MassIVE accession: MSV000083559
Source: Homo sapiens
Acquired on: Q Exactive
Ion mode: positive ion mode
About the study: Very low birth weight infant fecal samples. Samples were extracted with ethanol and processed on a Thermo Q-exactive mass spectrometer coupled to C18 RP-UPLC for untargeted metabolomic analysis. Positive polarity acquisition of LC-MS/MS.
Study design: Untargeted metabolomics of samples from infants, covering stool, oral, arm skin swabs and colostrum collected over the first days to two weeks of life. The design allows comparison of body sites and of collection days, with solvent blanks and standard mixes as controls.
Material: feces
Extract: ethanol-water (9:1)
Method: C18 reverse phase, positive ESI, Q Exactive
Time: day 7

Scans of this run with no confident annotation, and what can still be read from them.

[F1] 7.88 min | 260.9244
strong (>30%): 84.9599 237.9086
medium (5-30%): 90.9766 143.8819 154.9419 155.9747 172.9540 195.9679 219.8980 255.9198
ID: Reads as inorganic or metal-containing ion. (p = 0.80)

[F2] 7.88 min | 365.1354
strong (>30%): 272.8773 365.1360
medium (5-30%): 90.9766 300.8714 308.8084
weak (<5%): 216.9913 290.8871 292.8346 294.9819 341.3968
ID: Composition C20H22NaO5+; not identified further. This ion alone may not settle the call.

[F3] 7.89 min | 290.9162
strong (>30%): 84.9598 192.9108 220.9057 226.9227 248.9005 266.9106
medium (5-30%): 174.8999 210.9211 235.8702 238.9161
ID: Reads as inorganic or metal-containing ion. (p = 0.80)
